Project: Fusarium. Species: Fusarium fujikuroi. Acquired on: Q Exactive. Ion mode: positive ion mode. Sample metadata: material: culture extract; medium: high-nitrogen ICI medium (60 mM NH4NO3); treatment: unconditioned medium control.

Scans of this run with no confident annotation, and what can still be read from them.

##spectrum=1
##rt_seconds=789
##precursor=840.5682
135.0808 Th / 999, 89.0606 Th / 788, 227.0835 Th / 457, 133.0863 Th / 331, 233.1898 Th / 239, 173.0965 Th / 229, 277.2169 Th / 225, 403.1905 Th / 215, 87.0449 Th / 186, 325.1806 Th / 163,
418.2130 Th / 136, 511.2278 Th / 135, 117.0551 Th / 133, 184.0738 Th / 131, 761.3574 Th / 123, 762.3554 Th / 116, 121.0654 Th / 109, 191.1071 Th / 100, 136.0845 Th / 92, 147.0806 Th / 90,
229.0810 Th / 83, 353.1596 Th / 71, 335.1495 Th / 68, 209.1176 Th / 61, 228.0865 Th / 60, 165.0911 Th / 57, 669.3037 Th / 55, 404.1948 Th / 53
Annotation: Ion formula probably C42H82NO15+. This scan alone may not settle the call. Confidence 0.72.
Ranked candidates for C42H78O15 [M+NH4]+: Triton X-100.14, CC(C)(C)CC(C)(C)c1ccc(OCCOCCOCCOCCOCCOCCOCCOCCOCCOCCOCCOCCOCCOCCO)cc1: 0.26; CCCCCCCCc1ccc(OCCOCCOCCOCCOCCOCCOCCOCCOCCOCCOCCOCCOCCOCCO)cc1: 0.10; other: 0.64
Peak formulas, by exact mass: 87.0449 C4H7O2+; 89.0606 C4H9O2+; 117.0551 C5H9O3+; 121.0654 C8H9O+; 133.0863 C6H13O3+; 135.0808 C9H11O+; 147.0806 C10H11O+; 165.0911 C10H13O2+; 173.0965 C12H13O+; 184.0738 C9H12O4+•; 191.1071 C12H15O2+; 209.1176 C12H17O3+; 233.1898 C16H25O+; 277.2169 C18H29O2+; 325.1806 C21H25O3+; 335.1495 C18H23O6+; 353.1596 C18H25O7+; 403.1905 C26H27O4+; 511.2278 C21H37NO13+•

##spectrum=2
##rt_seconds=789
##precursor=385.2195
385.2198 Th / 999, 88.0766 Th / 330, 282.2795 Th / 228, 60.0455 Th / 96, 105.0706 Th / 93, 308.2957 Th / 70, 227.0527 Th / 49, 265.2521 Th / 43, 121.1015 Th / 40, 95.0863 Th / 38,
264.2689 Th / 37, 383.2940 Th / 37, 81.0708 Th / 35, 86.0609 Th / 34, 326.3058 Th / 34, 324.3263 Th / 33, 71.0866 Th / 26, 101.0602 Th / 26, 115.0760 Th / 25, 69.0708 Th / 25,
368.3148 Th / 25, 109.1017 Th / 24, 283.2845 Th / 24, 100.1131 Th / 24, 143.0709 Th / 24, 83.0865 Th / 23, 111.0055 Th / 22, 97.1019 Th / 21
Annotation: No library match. No confident formula. Fragments with one fitting formula: 121.1015 C9H13+, 115.0760 C6H11O2+, 109.1017 C8H13+, 105.0706 C8H9+, 101.0602 C5H9O2+, 100.1131 C6H14N+, 97.1019 C7H13+, 95.0863 C7H11+, 88.0766 C4H10NO+, 86.0609 C4H8NO+, 83.0865 C6H11+, 81.0708 C6H9+, 71.0866 C5H11+, 69.0708 C5H9+, 60.0455 C2H6NO+.

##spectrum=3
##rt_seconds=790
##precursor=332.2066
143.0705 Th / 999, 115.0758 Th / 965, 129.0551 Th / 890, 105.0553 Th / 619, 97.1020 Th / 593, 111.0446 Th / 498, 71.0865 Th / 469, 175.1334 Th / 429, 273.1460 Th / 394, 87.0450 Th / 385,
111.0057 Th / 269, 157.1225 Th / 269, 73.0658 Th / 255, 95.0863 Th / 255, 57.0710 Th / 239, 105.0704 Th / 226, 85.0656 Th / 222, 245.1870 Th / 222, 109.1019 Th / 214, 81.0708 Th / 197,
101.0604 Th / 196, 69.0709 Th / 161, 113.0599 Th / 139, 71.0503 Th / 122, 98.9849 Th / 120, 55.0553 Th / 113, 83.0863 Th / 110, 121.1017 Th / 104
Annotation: C16H30NO6+; most likely C16H26O6 as [M+NH4]+. No structure assigned. Confidence 0.83.
Peak formulas, by exact mass: 55.0553 C4H7+; 57.0710 C4H9+; 69.0709 C5H9+; 71.0503 C4H7O+; 71.0865 C5H11+; 73.0658 C4H9O+; 81.0708 C6H9+; 83.0863 C6H11+; 85.0656 C5H9O+; 87.0450 C4H7O2+; 95.0863 C7H11+; 97.1020 C7H13+; 101.0604 C5H9O2+; 105.0553 C4H9O3+; 105.0704 C8H9+; 109.1019 C8H13+; 111.0446 C6H7O2+; 113.0599 C6H9O2+; 115.0758 C6H11O2+; 121.1017 C9H13+; 129.0551 C6H9O3+; 157.1225 C9H17O2+; 175.1334 C9H19O3+
